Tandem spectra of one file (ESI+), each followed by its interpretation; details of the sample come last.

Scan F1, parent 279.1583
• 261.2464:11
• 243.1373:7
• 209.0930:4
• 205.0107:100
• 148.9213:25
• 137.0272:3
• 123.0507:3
Ion formula C16H23O4+; adduct and structure open. A better scan would help confirm this. Much of the strong signal is not assigned to this ion. Eluted at 575 s.

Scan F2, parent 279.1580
• 261.2206:17
• 223.1702:6
• 209.1539:8 (C13H21O2+)
• 195.1381:8 (C12H19O2+)
• 173.1327:6 (C13H17+)
• 151.1481:8 (C11H19+)
• 149.1327:7 (C11H17+)
• 149.0232:100 (C8H5O3+)
• 137.1323:18 (C10H17+)
• 135.1169:8 (C10H15+)
• 123.1167:19 (C9H15+)
• 121.1003:6 (C9H13+)
• 109.1009:18 (C8H13+)
• 95.0851:26 (C7H11+)
C16H23O4+; most likely C16H22O4 as [M+H]+. No structure assigned. Estimated probability 0.99. Eluted at 548 s.
Chance of each structure for C16H22O4 [M+H]+: Dibutyl phthalate, CCCCOC(=O)c1ccccc1C(=O)OCCCC: 0.30; Diisobutyl phthalate, CC(C)COC(=O)c1ccccc1C(=O)OCC(C)C: 0.10; MEHP, CCCCC(CC)COC(=O)c1ccccc1C(=O)O: 0.04; not listed: 0.56

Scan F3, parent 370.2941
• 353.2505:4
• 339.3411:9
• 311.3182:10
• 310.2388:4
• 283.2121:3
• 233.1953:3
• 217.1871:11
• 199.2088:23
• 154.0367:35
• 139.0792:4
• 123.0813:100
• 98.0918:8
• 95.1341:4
Best ion formula, uncertain: C21H40NO4+. A better scan would help confirm this. Eluted at 574 s.

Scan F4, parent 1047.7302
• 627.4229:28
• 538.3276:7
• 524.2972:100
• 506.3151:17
Best ion formula, uncertain: C52H109N2O14P2+. A better scan would help confirm this. Much of the strong signal is not assigned to this ion. Eluted at 538 s.

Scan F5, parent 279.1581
• 261.2208:21
• 243.2105:7
• 209.1533:9 (C13H21O2+)
• 195.1373:8 (C12H19O2+)
• 181.1223:5 (C11H17O2+)
• 173.1324:8 (C13H17+)
• 149.1320:7 (C11H17+)
• 149.0230:100 (C8H5O3+)
• 137.1322:21 (C10H17+)
• 135.1168:8 (C10H15+)
• 123.1166:20 (C9H15+)
• 121.1010:6 (C9H13+)
• 109.1009:20 (C8H13+)
• 95.0851:32 (C7H11+)
C16H23O4+; most likely C16H22O4 as [M+H]+. No structure assigned. Likely class: Benzene and substituted derivatives. Estimated probability 0.98. Eluted at 556 s.
Chance of each structure for C16H22O4 [M+H]+: Dibutyl phthalate, CCCCOC(=O)c1ccccc1C(=O)OCCCC: 0.30; Diisobutyl phthalate, CC(C)COC(=O)c1ccccc1C(=O)OCC(C)C: 0.10; MEHP, CCCCC(CC)COC(=O)c1ccccc1C(=O)O: 0.04; not listed: 0.56

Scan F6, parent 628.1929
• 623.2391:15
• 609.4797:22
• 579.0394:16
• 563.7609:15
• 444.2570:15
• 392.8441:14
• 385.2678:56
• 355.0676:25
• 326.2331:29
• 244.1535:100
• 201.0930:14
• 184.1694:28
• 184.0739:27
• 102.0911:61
Reads as siloxane background ion. A better scan would help confirm this. Estimated probability 0.93. Eluted at 600 s.

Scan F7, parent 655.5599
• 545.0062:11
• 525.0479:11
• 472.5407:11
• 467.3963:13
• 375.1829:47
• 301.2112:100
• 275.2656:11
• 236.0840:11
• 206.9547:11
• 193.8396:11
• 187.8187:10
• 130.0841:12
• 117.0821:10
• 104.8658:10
Best ion formula, uncertain: C38H75N2O6+. A better scan would help confirm this. Eluted at 523 s.

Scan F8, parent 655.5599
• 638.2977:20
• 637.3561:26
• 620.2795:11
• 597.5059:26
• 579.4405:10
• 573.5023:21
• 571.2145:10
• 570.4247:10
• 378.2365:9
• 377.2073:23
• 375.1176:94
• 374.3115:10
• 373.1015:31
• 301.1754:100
Best ion formula, uncertain: C38H75N2O6+. A better scan would help confirm this. Eluted at 524 s.

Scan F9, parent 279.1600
• 261.2207:21
• 243.2101:7
• 223.1693:8 (C14H23O2+)
• 209.1536:9 (C13H21O2+)
• 195.1372:9 (C12H19O2+)
• 181.1217:5 (C11H17O2+)
• 173.1318:6 (C13H17+)
• 151.1482:9 (C11H19+)
• 149.0232:100 (C8H5O3+)
• 137.1325:22 (C10H17+)
• 135.1164:7 (C10H15+)
• 123.1167:20 (C9H15+)
• 109.1009:18 (C8H13+)
• 95.0852:27 (C7H11+)
C16H23O4+; most likely C16H22O4 as [M+H]+. No structure assigned. Estimated probability 0.98. Eluted at 530 s.
Chance of each structure for C16H22O4 [M+H]+: Dibutyl phthalate, CCCCOC(=O)c1ccccc1C(=O)OCCCC: 0.30; Diisobutyl phthalate, CC(C)COC(=O)c1ccccc1C(=O)OCC(C)C: 0.10; MEHP, CCCCC(CC)COC(=O)c1ccccc1C(=O)O: 0.04; not listed: 0.56

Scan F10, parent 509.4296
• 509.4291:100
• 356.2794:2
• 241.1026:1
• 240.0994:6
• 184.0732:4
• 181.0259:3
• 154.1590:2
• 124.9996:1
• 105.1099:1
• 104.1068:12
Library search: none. No confident formula. Fragments with one fitting formula: 154.1590 C10H20N+, 104.1068 C5H14NO+. Often a marker: 104.1068 (choline); isomers are possible. Eluted at 580 s.

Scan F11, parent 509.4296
• 491.2885:13
• 478.3762:32
• 451.2809:5
• 449.3314:4
• 435.2318:6
• 357.3447:4
• 356.2675:100
• 154.0655:31 (C11H8N+)
Best ion formula, uncertain: C30H57N2O4+. A better scan would help confirm this. Estimated probability 0.79. Eluted at 570 s.
Chance of each structure for C30H56N2O4 [M+H]+: Bis(1,2,2,6,6-pentamethyl-4-piperidyl) sebacate, CN1C(C)(C)CC(OC(=O)CCCCCCCCC(=O)OC2CC(C)(C)N(C)C(C)(C)C2)CC1(C)C: 0.37; bis(1,2,2,5,5-pentamethylpiperidin-4-yl) decanedioate, CN1CC(C)(C)C(OC(=O)CCCCCCCCC(=O)OC2CC(C)(C)N(C)CC2(C)C)CC1(C)C: 0.05; CN1C(OC(=O)C(CCCCCCCC(=O)O)C2CCC(C)(C)C(C)(C)N2C)CCC(C)(C)C1(C)C: 0.04; CN1CCC(OC(=O)C(CCCCCCCC(=O)O)C2CCN(C)C(C)(C)C2(C)C)C(C)(C)C1(C)C: 0.04; not listed: 0.50

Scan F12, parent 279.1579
• 261.2213:13
• 243.2089:4
• 209.1540:6 (C13H21O2+)
• 195.1379:4 (C12H19O2+)
• 191.1429:3
• 173.1325:8 (C13H17+)
• 151.1480:6 (C11H19+)
• 149.0232:100 (C8H5O3+)
• 137.1322:11 (C10H17+)
• 135.1167:5 (C10H15+)
• 123.1167:12 (C9H15+)
• 121.1014:4 (C9H13+)
• 109.1010:14 (C8H13+)
• 95.0852:20 (C7H11+)
C16H23O4+; most likely C16H22O4 as [M+H]+. No structure assigned. Likely class: Benzene and substituted derivatives. Estimated probability 0.90. Eluted at 566 s.
Chance of each structure for C16H22O4 [M+H]+: Dibutyl phthalate, CCCCOC(=O)c1ccccc1C(=O)OCCCC: 0.30; Diisobutyl phthalate, CC(C)COC(=O)c1ccccc1C(=O)OCC(C)C: 0.07; MEHP, CCCCC(CC)COC(=O)c1ccccc1C(=O)O: 0.05; not listed: 0.58

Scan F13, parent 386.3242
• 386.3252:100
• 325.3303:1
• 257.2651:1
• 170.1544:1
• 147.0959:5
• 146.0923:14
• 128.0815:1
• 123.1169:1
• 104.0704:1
Best ion formula, uncertain: C22H44NO4+. A better scan would help confirm this. Eluted at 586 s.

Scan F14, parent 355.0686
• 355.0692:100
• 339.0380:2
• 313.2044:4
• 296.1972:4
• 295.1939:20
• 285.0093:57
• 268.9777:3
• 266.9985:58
Reads as siloxane background ion. Estimated probability 0.95. Eluted at 520 s.

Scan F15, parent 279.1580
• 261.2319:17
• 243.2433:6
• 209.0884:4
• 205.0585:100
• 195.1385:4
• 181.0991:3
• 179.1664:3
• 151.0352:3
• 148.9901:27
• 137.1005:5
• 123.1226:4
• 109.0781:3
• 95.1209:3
Ion formula C16H23O4+; adduct and structure open. A better scan would help confirm this. Much of the strong signal is not assigned to this ion. Eluted at 548 s.

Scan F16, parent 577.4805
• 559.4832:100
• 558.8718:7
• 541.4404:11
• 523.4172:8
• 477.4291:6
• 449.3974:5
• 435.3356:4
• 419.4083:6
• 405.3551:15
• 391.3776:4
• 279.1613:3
Best ion formula, uncertain: C36H65O5+. A better scan would help confirm this. Much of the strong signal is not assigned to this ion. Eluted at 573 s.

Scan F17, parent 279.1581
• 261.2209:5
• 209.1546:5
• 195.1373:4
• 191.1427:3
• 181.1222:3
• 173.1321:3
• 151.1477:5 (C11H19+)
• 149.0233:100 (C8H5O3+)
• 137.1326:9 (C10H17+)
• 135.1172:4 (C10H15+)
• 123.1168:12 (C9H15+)
• 121.1010:3
• 109.1011:12 (C8H13+)
• 95.0853:17 (C7H11+)
C16H23O4+; most likely C16H22O4 as [M+H]+. No structure assigned. Likely class: Benzene and substituted derivatives. Estimated probability 0.94. Eluted at 596 s.
Chance of each structure for C16H22O4 [M+H]+: Dibutyl phthalate, CCCCOC(=O)c1ccccc1C(=O)OCCCC: 0.30; Diisobutyl phthalate, CC(C)COC(=O)c1ccccc1C(=O)OCC(C)C: 0.07; MEHP, CCCCC(CC)COC(=O)c1ccccc1C(=O)O: 0.05; not listed: 0.58

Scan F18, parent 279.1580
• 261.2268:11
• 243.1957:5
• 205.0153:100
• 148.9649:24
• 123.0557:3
Ion formula C16H23O4+; adduct and structure open. A better scan would help confirm this. Much of the strong signal is not assigned to this ion. Eluted at 586 s.

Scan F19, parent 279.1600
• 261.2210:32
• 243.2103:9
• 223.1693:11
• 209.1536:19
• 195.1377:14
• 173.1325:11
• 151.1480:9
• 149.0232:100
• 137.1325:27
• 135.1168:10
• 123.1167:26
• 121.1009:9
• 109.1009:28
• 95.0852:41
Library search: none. No confident formula. Fragments with one fitting formula: 173.1325 C13H17+, 151.1480 C11H19+, 137.1325 C10H17+, 135.1168 C10H15+, 123.1167 C9H15+, 121.1009 C9H13+, 109.1009 C8H13+, 95.0852 C7H11+. Eluted at 521 s.

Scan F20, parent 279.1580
• 261.2209:6
• 223.1669:4
• 209.1530:5 (C13H21O2+)
• 195.1380:4 (C12H19O2+)
• 187.1472:3
• 173.1316:5 (C13H17+)
• 151.1480:3
• 149.0231:100 (C8H5O3+)
• 137.1323:10 (C10H17+)
• 135.1165:4
• 123.1168:9 (C9H15+)
• 121.1008:4
• 109.1009:12 (C8H13+)
• 95.0852:17 (C7H11+)
C16H23O4+; most likely C16H22O4 as [M+H]+. No structure assigned. Estimated probability 0.94. Eluted at 585 s.
Chance of each structure for C16H22O4 [M+H]+: Dibutyl phthalate, CCCCOC(=O)c1ccccc1C(=O)OCCCC: 0.30; Diisobutyl phthalate, CC(C)COC(=O)c1ccccc1C(=O)OCC(C)C: 0.07; MEHP, CCCCC(CC)COC(=O)c1ccccc1C(=O)O: 0.05; not listed: 0.58

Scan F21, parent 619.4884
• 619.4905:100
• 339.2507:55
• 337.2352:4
Best ion formula, uncertain: C36H68NaO6+. Estimated probability 0.73. Eluted at 513 s.

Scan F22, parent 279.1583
• 261.2208:10
• 243.2115:4
• 223.1694:5 (C14H23O2+)
• 209.1528:8 (C13H21O2+)
• 195.1370:4
• 191.1425:4
• 173.1324:5 (C13H17+)
• 151.1480:4
• 149.0231:100 (C8H5O3+)
• 137.1323:10 (C10H17+)
• 123.1164:9 (C9H15+)
• 121.1006:4
• 109.1008:14 (C8H13+)
• 95.0851:18 (C7H11+)
C16H23O4+; most likely C16H22O4 as [M+H]+. No structure assigned. Estimated probability 0.92. Eluted at 574 s.
Chance of each structure for C16H22O4 [M+H]+: Dibutyl phthalate, CCCCOC(=O)c1ccccc1C(=O)OCCCC: 0.30; Diisobutyl phthalate, CC(C)COC(=O)c1ccccc1C(=O)OCC(C)C: 0.07; MEHP, CCCCC(CC)COC(=O)c1ccccc1C(=O)O: 0.05; not listed: 0.58

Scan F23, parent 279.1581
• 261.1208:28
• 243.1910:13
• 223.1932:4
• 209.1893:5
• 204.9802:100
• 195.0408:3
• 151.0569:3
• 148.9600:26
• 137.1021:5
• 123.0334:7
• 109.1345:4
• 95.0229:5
Ion formula C16H23O4+; adduct and structure open. A better scan would help confirm this. Much of the strong signal is not assigned to this ion. Eluted at 556 s.

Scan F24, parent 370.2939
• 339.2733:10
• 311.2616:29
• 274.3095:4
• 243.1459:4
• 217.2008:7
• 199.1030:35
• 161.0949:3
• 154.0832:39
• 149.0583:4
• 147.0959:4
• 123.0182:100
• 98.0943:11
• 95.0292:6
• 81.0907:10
Best ion formula, uncertain: C21H40NO4+. A better scan would help confirm this. Much of the strong signal is not assigned to this ion. Eluted at 556 s.

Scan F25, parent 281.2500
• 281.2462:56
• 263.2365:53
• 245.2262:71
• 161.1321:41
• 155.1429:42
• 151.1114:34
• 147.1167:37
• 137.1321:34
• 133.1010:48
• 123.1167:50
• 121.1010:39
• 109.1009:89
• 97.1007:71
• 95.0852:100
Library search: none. No confident formula. Eluted at 528 s.

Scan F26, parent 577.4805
• 577.4787:88 (C36H65O5+ (precursor))
• 559.4710:100 (C36H63O4+)
• 541.4609:46 (C36H61O3+)
• 523.4507:17 (C36H59O2+)
• 405.3713:17 (C27H49O2+)
• 391.3565:17 (C26H47O2+)
• 279.2321:17 (C18H31O2+)
• 193.0494:21 (C10H9O4+)
• 184.0731:21 (C9H12O4+•)
• 149.0232:31 (C8H5O3+)
• 125.0960:18 (C8H13O+)
• 109.1009:16 (C8H13+)
• 97.1009:16 (C7H13+)
• 95.0851:18 (C7H11+)
C36H65O5+; most likely C36H64O5 as [M+H]+. No structure assigned. Estimated probability 0.82. Eluted at 571 s.

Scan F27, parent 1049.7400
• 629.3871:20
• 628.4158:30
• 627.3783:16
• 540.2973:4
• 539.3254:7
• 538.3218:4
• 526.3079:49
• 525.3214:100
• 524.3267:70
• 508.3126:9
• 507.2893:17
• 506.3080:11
Best ion formula, uncertain: C52H109N2O14P2+. The selected precursor is its M+2 isotope peak. Eluted at 541 s.

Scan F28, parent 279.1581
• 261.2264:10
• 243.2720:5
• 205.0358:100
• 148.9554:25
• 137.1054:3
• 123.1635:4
Ion formula C16H23O4+; adduct and structure open. A better scan would help confirm this. Much of the strong signal is not assigned to this ion. Eluted at 596 s.

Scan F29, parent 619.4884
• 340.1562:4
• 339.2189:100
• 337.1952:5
Best ion formula, uncertain: C36H68NaO6+. A better scan would help confirm this. Eluted at 513 s.

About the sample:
Species: Homo sapiens
Acquired on: LTQ Velos ETD
Material: blood plasma
Method: LC-MS/MS lipidomics, positive mode
Clinical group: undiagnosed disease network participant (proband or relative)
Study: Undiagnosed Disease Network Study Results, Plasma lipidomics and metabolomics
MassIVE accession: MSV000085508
